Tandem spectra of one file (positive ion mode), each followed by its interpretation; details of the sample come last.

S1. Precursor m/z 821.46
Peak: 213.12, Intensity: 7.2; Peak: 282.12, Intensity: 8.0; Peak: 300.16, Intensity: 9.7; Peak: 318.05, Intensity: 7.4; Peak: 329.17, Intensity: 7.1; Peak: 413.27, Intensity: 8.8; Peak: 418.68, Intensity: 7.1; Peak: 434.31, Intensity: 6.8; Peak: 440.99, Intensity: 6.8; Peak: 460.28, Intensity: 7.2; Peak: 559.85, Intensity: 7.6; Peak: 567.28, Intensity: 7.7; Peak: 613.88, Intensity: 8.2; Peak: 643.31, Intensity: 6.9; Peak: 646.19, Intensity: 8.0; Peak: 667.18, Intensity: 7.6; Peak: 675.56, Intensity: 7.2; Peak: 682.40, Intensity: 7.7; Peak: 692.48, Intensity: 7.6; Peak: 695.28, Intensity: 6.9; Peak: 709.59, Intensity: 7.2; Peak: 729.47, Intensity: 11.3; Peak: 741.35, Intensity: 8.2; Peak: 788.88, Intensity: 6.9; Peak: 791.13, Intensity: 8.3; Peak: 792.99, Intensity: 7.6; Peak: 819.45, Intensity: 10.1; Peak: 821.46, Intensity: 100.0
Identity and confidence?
Tentative composition C42H66N6NaO7S+. Another ion of the same compound would help confirm this. Observed at 214 s.

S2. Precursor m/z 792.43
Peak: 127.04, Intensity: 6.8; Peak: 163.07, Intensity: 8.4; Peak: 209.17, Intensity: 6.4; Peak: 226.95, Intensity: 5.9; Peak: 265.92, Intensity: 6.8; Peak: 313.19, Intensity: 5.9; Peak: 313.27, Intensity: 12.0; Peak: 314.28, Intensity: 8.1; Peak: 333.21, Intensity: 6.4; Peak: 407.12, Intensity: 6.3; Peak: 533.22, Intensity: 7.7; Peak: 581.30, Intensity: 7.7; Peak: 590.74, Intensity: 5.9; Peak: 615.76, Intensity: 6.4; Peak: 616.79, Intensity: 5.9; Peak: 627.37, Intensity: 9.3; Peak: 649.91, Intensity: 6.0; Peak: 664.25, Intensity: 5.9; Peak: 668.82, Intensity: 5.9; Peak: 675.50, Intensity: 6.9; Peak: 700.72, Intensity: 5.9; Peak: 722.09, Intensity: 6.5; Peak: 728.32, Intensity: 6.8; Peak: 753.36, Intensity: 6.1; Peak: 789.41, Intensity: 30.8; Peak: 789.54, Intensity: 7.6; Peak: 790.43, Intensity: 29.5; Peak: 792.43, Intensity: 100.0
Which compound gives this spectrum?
Tentative composition C41H63KN5O8+. Another ion of the same compound would help confirm this. Observed at 362 s.

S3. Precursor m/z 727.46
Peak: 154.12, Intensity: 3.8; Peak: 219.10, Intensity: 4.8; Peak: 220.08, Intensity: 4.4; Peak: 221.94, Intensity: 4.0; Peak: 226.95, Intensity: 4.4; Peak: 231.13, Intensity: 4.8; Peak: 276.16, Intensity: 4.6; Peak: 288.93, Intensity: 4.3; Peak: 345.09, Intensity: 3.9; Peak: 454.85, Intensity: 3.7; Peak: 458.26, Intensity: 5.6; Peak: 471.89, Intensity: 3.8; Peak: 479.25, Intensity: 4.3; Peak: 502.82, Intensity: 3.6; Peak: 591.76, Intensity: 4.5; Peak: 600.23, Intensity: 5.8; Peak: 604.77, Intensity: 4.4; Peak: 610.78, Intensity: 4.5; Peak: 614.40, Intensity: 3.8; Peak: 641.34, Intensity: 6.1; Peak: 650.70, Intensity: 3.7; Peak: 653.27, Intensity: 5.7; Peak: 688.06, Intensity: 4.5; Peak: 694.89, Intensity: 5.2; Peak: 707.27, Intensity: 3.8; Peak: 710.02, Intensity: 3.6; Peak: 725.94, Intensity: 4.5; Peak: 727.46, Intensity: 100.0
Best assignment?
Tentative composition C38H62N4NaO8+. What was isolated is the M+2 isotope of that ion. Observed at 377 s.

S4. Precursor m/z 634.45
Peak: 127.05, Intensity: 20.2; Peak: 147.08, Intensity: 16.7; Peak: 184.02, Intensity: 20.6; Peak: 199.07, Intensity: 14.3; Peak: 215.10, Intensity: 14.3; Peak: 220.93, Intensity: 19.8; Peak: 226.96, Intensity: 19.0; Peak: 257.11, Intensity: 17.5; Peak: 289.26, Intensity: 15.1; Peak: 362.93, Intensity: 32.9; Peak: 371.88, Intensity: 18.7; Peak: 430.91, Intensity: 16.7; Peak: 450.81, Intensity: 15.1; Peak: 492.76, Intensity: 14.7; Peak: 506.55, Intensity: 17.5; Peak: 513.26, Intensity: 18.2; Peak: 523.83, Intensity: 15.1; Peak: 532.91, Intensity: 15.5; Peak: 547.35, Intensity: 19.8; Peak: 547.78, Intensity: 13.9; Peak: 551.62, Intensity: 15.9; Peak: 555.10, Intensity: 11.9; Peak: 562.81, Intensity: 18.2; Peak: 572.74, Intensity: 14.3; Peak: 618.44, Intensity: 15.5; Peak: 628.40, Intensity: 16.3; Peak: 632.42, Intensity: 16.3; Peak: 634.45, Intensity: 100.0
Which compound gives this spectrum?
Tentative composition C33H64NO10+. A better scan would help confirm this. Observed at 386 s.

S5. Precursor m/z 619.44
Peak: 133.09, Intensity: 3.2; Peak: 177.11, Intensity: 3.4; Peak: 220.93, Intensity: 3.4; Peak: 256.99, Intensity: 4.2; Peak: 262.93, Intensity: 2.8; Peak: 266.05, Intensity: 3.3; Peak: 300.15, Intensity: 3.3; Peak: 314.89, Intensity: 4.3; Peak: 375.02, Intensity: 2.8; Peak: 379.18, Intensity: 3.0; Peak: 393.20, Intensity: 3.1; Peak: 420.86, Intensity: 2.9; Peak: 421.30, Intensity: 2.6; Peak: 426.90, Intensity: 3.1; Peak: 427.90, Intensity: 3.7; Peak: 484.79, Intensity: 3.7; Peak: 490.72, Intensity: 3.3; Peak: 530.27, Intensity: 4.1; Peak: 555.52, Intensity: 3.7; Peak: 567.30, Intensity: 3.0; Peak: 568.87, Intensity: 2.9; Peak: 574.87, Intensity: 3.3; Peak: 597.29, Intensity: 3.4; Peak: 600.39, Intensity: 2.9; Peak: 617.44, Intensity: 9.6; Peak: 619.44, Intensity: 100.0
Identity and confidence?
Composition C31H64NaO10+; not identified further. Another ion of the same compound would help confirm this. Observed at 391 s.

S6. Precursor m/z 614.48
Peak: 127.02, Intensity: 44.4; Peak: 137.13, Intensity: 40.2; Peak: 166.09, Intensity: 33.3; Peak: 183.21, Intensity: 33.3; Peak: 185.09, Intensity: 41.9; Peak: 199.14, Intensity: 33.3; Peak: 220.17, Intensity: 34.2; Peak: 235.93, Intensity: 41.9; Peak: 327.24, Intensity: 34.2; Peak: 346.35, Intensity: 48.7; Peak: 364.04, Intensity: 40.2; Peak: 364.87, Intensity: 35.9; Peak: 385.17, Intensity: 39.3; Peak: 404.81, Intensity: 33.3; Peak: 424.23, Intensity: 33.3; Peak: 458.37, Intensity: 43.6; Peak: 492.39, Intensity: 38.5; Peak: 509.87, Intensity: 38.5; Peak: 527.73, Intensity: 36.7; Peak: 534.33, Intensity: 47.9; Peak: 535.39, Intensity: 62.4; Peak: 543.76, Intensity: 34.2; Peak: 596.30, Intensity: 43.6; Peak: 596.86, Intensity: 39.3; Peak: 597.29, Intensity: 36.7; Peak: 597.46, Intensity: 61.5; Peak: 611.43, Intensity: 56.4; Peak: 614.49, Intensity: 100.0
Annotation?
Tentative composition C31H68NO10+. A better scan would help confirm this. Observed at 415 s.

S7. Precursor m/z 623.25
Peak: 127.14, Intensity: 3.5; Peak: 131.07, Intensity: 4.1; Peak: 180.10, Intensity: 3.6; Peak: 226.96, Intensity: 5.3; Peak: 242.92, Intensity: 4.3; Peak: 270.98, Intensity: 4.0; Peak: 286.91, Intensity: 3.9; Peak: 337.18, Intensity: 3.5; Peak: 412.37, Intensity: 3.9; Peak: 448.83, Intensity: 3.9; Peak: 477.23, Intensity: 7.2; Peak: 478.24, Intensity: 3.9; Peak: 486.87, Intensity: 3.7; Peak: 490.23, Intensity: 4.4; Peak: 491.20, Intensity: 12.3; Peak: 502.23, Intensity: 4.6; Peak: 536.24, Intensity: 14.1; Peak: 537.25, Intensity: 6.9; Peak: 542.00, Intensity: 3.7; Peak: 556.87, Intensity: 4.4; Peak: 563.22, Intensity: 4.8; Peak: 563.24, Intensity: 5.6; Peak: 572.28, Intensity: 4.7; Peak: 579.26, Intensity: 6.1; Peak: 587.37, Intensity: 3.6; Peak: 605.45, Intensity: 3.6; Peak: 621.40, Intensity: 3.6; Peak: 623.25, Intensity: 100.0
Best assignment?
Tentative composition C32H40NaO11+. Observed at 494 s.

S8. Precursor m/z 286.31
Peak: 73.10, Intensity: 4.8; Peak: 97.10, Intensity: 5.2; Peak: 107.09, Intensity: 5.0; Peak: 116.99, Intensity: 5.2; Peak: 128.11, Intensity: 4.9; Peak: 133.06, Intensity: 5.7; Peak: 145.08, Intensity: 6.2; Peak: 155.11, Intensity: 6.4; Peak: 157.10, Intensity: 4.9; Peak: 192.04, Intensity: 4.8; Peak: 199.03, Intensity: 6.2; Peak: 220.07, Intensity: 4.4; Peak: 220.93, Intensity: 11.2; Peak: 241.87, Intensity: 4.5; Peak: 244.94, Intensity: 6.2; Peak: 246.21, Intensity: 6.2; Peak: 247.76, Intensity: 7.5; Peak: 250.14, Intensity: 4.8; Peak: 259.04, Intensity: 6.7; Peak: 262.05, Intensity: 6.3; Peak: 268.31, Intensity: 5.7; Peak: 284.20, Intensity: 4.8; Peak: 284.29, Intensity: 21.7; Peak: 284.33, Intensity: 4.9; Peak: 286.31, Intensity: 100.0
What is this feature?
Tentative composition C18H40NO+. A better scan would help confirm this. Observed at 530 s.

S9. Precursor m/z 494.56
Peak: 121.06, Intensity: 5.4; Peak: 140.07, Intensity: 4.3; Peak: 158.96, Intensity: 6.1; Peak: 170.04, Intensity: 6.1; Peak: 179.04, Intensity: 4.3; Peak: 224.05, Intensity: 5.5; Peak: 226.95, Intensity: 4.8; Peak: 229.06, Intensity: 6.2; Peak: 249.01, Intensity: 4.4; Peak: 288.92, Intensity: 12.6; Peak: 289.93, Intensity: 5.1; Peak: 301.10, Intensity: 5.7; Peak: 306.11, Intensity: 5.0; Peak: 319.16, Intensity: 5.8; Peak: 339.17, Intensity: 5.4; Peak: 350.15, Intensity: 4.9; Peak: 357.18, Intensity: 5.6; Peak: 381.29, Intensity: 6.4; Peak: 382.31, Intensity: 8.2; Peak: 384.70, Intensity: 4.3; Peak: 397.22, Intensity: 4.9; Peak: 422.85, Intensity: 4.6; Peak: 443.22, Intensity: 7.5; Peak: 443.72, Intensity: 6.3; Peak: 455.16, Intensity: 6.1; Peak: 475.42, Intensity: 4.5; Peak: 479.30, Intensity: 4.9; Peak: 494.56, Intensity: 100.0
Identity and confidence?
Tentative composition C34H72N+. A better scan would help confirm this. Observed at 551 s.

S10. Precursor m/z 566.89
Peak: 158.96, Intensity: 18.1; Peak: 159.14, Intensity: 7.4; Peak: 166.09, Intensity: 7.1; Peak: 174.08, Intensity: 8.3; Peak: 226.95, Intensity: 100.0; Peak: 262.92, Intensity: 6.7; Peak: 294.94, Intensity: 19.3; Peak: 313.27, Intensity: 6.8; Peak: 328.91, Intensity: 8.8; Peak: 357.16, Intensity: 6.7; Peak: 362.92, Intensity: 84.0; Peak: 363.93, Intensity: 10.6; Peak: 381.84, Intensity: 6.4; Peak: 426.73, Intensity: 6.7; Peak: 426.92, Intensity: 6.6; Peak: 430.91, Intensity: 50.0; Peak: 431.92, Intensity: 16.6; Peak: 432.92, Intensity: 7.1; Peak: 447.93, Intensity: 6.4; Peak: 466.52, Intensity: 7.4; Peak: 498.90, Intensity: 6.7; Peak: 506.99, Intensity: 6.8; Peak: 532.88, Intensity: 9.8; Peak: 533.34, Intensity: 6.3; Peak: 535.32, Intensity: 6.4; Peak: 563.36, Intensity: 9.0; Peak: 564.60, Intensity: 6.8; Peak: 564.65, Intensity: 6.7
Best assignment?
Reads as inorganic or metal-containing ion. A better scan would help confirm this. Estimated probability 0.66. Observed at 620 s.

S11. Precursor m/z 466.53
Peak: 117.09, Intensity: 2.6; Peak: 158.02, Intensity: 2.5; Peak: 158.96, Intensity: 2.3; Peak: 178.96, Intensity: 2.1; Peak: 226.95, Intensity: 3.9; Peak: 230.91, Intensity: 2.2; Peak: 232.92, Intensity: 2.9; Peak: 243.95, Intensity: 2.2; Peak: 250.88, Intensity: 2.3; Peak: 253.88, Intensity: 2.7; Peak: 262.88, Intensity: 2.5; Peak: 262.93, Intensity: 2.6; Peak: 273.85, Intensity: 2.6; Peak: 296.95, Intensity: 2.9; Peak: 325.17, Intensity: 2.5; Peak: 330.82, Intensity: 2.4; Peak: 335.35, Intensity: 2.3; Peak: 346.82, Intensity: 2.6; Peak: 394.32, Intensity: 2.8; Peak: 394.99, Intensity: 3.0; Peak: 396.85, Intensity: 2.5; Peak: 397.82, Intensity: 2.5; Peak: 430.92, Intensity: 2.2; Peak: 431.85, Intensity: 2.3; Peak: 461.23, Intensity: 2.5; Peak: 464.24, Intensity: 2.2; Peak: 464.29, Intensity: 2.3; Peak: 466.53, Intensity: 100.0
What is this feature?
Tentative composition C32H68N+. A better scan would help confirm this. Observed at 628 s.

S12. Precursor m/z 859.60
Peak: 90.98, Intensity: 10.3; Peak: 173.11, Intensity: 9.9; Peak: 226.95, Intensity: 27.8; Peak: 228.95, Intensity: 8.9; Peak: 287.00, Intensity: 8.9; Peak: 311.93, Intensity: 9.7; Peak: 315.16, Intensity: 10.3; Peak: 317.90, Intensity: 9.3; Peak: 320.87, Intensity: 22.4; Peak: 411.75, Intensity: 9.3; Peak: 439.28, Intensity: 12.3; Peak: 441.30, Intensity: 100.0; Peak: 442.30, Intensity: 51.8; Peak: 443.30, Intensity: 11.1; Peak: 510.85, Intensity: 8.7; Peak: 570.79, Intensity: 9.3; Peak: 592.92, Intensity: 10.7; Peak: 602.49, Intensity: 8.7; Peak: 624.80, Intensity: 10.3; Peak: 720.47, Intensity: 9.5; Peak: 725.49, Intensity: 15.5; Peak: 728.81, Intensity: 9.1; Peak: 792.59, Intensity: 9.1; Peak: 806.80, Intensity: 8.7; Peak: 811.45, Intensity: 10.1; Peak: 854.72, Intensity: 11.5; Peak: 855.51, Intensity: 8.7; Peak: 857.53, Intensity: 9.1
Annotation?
Composition C52H84NaO8+; not identified further. A better scan would help confirm this. Estimated probability 0.96. Observed at 644 s.

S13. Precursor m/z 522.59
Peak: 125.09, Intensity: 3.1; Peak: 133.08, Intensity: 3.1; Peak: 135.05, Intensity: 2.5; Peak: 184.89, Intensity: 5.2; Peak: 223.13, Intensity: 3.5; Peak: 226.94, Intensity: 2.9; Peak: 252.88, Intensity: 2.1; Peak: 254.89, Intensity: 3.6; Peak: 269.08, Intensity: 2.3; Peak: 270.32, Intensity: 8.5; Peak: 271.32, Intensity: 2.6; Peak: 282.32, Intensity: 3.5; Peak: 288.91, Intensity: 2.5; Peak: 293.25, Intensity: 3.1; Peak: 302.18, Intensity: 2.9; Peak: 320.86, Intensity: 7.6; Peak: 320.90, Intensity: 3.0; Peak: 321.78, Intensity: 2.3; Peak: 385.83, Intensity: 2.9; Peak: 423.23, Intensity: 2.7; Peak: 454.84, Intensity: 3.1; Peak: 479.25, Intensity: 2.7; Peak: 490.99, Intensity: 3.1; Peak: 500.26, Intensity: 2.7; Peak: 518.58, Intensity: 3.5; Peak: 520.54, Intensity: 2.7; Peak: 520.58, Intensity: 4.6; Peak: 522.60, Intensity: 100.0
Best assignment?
Tentative composition C36H76N+. A better scan would help confirm this. Observed at 646 s.

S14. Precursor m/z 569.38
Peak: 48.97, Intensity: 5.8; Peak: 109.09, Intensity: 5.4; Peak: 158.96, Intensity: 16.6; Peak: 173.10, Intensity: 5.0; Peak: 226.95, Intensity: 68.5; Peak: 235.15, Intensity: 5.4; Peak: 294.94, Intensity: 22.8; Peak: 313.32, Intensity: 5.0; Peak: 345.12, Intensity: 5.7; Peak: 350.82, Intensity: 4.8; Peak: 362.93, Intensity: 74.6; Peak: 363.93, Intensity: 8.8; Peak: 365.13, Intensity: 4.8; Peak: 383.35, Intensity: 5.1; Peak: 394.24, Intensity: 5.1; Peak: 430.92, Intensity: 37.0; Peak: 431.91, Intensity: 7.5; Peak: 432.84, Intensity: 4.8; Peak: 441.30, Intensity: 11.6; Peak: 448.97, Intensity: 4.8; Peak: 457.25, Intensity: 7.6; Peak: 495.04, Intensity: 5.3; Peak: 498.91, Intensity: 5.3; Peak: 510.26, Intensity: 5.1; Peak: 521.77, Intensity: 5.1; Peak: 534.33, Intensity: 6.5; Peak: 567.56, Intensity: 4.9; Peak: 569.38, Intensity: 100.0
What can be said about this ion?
Tentative composition C33H54NaO6+. Another ion of the same compound would help confirm this. Observed at 655 s.

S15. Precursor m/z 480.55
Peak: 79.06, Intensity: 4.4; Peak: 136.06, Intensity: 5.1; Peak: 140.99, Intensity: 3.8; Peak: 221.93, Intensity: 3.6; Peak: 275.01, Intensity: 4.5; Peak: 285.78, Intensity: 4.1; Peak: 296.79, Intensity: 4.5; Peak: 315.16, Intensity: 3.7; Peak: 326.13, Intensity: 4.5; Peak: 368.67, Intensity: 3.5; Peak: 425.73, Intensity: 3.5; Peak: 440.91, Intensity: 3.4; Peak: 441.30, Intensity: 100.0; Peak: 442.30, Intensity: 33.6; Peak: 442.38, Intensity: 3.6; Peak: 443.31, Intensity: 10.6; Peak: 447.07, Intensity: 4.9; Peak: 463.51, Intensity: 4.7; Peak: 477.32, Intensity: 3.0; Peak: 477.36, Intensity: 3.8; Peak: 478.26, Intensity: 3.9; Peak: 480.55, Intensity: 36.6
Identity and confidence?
Tentative composition C33H70N+. A better scan would help confirm this. Observed at 658 s.

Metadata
Species: Cyanobacteria
Acquired on: maXis
Preparation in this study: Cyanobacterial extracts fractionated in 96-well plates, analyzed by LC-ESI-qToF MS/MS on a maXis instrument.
This injection: method: LC-ESI-qToF MS/MS, maXis
Data set: Cyanobacteria
